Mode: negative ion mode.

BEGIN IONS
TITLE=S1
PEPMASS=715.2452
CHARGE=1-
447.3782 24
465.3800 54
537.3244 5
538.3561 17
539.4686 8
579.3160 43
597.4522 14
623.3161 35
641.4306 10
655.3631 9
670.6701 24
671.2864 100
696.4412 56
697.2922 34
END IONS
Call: Tentative composition C32H43O18-. Some main peaks are unassigned, so the spectrum may be mixed. Observed at 41.5 min. Energy setting: 35.

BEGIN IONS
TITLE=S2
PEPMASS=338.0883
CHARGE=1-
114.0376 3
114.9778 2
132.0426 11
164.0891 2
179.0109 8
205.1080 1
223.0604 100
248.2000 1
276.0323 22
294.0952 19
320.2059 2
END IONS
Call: Tentative composition C15H16NO8-. Observed at 41.5 min. Energy setting: 35.
Fragment ions: m/z 223.0604 C11H11O5-

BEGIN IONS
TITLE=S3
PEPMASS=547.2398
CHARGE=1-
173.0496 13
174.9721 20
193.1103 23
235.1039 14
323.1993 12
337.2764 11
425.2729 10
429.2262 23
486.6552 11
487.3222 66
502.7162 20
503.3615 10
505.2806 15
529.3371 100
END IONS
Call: Tentative composition C25H39O13-. A better scan would help confirm this. Some main peaks are unassigned, so the spectrum may be mixed. Observed at 41.5 min. Energy setting: 35.

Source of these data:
Listed for the study as a whole: Petroselinum crispum, blank sample
MS platform: LTQ-FT (Thermo Fisher Scientific)
Run details: organism: Petroselinum crispum; treatment: greenhouse grown, 34S labeled; tissue: shoot; cultivar: Paramount
Data set: LC-MS analysis of parsley
Accession: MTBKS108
